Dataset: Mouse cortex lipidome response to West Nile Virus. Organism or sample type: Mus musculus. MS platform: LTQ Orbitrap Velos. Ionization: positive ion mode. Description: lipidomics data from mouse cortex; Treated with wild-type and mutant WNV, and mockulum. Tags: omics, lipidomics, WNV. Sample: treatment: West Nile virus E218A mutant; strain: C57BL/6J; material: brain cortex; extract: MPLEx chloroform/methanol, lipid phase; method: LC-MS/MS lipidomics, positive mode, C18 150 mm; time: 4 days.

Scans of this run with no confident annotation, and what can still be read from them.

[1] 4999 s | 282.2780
#1 95.085; 115 "C7H11+ loss of C11H25NO"
#2 97.101; 158 "C7H13+ loss of C11H23NO"
#3 111.117; 111 "C8H15+ loss of C10H21NO"
#4 114.091; 125 "C6H12NO+ loss of C12H24"
#5 128.107; 96 "C7H14NO+ loss of C11H22"
#6 135.117; 132 "C10H15+ loss of C8H21NO"
#7 149.132; 115 "C11H17+ loss of C7H19NO"
#8 247.242; 386 "C18H31+ loss of H2O + NH3"
#9 265.252; 333 "C18H33O+ loss of NH3"
#10 282.279; 999 "C18H36NO+ precursor"
Tentatively the lipid FA 18:1 amide (C18H35NO, [M+H]+).

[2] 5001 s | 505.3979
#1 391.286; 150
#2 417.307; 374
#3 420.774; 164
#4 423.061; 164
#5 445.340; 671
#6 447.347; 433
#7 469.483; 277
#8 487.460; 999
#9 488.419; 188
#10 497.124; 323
Tentative composition C30H53N2O4+. This scan alone may not settle the call.

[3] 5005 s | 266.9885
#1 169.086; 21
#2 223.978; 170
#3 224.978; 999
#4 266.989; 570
Reads as inorganic or metal-containing ion.

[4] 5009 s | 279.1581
#1 95.086; 244 "C7H11+ loss of C9H12O4"
#2 109.101; 367 "C8H13+ loss of C8H10O4"
#3 121.101; 193 "C9H13+ loss of C7H10O4"
#4 123.081; 158 "C8H11O+ loss of C8H12O3"
#5 123.117; 177 "C9H15+ loss of C7H8O4"
#6 135.117; 163 "C10H15+ loss of C6H8O4"
#7 149.023; 999 "C8H5O3+ loss of C8H18O"
#8 191.105; 167
#9 261.221; 250
#10 262.226; 190
C16H23O4+; most likely C16H22O4 as [M+H]+. No structure assigned. This scan alone may not settle the call.

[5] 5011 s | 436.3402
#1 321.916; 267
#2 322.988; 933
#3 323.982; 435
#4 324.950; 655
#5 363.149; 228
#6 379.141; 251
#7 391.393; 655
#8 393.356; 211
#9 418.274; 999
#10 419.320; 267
Tentative composition C26H46NO4+. Much of the strong signal is not assigned to this ion.

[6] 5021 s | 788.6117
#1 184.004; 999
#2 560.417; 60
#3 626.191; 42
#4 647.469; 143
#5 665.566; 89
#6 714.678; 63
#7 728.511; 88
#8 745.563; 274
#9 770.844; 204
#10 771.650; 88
Tentative composition C44H87NO8P+.

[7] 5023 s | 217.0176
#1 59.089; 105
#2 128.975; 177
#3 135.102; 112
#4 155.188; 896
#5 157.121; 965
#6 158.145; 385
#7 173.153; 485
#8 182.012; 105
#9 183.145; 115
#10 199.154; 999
No annotation.

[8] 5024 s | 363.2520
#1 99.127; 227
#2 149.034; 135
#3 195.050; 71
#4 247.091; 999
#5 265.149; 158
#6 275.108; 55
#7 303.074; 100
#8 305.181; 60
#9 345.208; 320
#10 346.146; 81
Tentative composition C22H35O4+. This scan alone may not settle the call. Much of the strong signal is not assigned to this ion.

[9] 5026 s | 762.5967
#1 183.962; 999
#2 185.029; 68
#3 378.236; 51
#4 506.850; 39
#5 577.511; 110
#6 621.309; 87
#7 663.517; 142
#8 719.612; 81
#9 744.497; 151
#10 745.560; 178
Tentative composition C42H85NO8P+. Much of the strong signal is not assigned to this ion.

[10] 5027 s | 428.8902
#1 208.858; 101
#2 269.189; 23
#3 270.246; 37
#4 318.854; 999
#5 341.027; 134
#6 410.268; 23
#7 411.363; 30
Composition C9H16Cl6O4P+; not identified further. This scan alone may not settle the call.

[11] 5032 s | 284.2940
#1 97.107; 41
#2 114.135; 38
#3 130.071; 46
#4 150.139; 42
#5 157.197; 36
#6 214.216; 41 "C13H28NO+ loss of C5H10"
#7 239.297; 35
#8 265.314; 57
#9 266.261; 999
#10 267.219; 485
Tentative composition C18H38NO+.

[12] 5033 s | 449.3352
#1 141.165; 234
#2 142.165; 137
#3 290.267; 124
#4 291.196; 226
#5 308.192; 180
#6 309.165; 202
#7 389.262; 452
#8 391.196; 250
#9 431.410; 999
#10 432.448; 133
Tentative composition C26H45N2O4+. This scan alone may not settle the call.

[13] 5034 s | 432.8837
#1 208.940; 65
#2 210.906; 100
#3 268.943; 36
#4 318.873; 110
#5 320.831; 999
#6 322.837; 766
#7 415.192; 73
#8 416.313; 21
Reads as inorganic or metal-containing ion. This scan alone may not settle the call.

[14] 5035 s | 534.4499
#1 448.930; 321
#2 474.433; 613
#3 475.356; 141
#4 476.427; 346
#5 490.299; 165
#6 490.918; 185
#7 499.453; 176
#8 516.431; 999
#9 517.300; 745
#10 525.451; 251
Tentative composition C33H60NO4+. Much of the strong signal is not assigned to this ion.

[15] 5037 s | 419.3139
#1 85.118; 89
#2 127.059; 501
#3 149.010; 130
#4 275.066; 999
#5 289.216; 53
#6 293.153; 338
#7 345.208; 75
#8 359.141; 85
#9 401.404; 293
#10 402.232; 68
Tentative composition C26H43O4+. Much of the strong signal is not assigned to this ion.

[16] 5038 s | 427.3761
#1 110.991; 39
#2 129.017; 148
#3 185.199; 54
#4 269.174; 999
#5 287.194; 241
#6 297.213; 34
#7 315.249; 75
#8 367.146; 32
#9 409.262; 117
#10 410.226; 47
Composition C26H51O4+; not identified further. This scan alone may not settle the call. Much of the strong signal is not assigned to this ion.

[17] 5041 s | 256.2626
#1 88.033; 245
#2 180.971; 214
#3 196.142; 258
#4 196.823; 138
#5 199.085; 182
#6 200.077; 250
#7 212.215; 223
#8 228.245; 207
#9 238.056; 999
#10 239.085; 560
Tentative composition C16H34NO+.

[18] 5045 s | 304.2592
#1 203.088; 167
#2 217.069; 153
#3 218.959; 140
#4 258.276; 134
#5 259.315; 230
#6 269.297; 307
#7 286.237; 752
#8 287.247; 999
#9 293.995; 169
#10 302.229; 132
Composition C18H35NNaO+; not identified further. This ion alone may not settle the call. Much of the strong signal is not assigned to this ion.

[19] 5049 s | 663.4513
#1 439.202; 135 "C26H32O4P+"
#2 495.265; 999 "C30H40O4P+ loss of C12H24"
#3 551.328; 668 "C34H48O4P+ loss of C8H16"
#4 607.390; 163 "C38H56O4P+ loss of C4H8"
Likely Tris(2,4-di-tert-butylphenyl)phosphate, CC(C)(C)c1ccc(OP(=O)(Oc2ccc(C(C)(C)C)cc2C(C)(C)C)Oc2ccc(C(C)(C)C)cc2C(C)(C)C)c(C(C)(C)C)c1 (C42H63O4P, [M+H]+).
Chance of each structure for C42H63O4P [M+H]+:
Tris(2,4-di-tert-butylphenyl)phosphate, CC(C)(C)c1ccc(OP(=O)(Oc2ccc(C(C)(C)C)cc2C(C)(C)C)Oc2ccc(C(C)(C)C)cc2C(C)(C)C)c(C(C)(C)C)c1: 80%
tris(3,5-ditert-butylphenyl) phosphate, CC(C)(C)c1cc(OP(=O)(Oc2cc(C(C)(C)C)cc(C(C)(C)C)c2)Oc2cc(C(C)(C)C)cc(C(C)(C)C)c2)cc(C(C)(C)C)c1: 4%
none of these: 16%

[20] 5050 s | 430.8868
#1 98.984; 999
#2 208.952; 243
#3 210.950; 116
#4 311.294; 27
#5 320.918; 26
Reads as inorganic or metal-containing ion.

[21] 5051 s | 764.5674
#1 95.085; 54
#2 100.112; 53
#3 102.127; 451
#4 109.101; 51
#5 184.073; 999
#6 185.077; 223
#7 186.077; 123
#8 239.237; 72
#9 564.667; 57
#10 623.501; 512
Fragments with one fitting formula: 109.101 C8H13+, 102.127 C6H16N+, 100.112 C6H14N+, 95.085 C7H11+.

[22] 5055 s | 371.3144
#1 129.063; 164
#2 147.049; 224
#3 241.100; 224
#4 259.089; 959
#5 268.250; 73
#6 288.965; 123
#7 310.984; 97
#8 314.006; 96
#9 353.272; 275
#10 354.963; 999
Composition C22H43O4+; not identified further. This scan alone may not settle the call. Much of the strong signal is not assigned to this ion.

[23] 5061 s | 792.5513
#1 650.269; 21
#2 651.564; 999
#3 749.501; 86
Tentative composition C45H79NO8P+.

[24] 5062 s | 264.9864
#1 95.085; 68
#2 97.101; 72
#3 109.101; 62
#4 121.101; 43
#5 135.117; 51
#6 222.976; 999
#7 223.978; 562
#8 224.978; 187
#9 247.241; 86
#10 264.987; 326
Mass differences fit C2H2O to 222.976.

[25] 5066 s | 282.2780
#1 95.085; 114 "C7H11+ loss of C11H25NO"
#2 97.101; 163 "C7H13+ loss of C11H23NO"
#3 111.117; 108 "C8H15+ loss of C10H21NO"
#4 114.091; 130 "C6H12NO+ loss of C12H24"
#5 128.107; 95 "C7H14NO+ loss of C11H22"
#6 135.117; 126 "C10H15+ loss of C8H21NO"
#7 149.132; 114 "C11H17+ loss of C7H19NO"
#8 247.242; 386 "C18H31+ loss of H2O + NH3"
#9 265.252; 336 "C18H33O+ loss of NH3"
#10 282.279; 999 "C18H36NO+ precursor"
Tentatively the lipid FA 18:1 amide (C18H35NO, [M+H]+).

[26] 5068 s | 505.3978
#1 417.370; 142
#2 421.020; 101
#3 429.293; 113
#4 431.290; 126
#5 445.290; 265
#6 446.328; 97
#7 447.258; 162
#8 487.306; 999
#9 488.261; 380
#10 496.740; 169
Tentative composition C30H53N2O4+. This scan alone may not settle the call. Much of the strong signal is not assigned to this ion.

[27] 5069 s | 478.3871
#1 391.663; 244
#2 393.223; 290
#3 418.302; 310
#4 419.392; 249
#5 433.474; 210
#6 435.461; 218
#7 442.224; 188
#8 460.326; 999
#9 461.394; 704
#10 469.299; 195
Tentative composition C29H52NO4+. Much of the strong signal is not assigned to this ion.

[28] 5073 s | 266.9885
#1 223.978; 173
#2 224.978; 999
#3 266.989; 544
Reads as inorganic or metal-containing ion.

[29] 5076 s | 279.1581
#1 95.085; 269 "C7H11+ loss of C9H12O4"
#2 109.065; 139 "C7H9O+ loss of C9H14O3"
#3 109.101; 300 "C8H13+ loss of C8H10O4"
#4 121.101; 167 "C9H13+ loss of C7H10O4"
#5 123.116; 145 "C9H15+ loss of C7H8O4"
#6 135.117; 171 "C10H15+ loss of C6H8O4"
#7 149.023; 999 "C8H5O3+ loss of C8H18O"
#8 149.131; 151 "C11H17+ loss of C5H6O4"
#9 191.104; 146
#10 261.221; 388
C16H23O4+; most likely C16H22O4 as [M+H]+. No structure assigned.
Chance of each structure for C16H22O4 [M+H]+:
Dibutyl phthalate, CCCCOC(=O)c1ccccc1C(=O)OCCCC: 7%
Diisobutyl phthalate, CC(C)COC(=O)c1ccccc1C(=O)OCC(C)C: 3%
none of these: 90%

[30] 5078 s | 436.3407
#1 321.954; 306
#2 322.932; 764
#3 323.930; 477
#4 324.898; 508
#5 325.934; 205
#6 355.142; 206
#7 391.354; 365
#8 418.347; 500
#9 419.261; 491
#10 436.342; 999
Tentative composition C26H46NO4+. This scan alone may not settle the call. Much of the strong signal is not assigned to this ion.
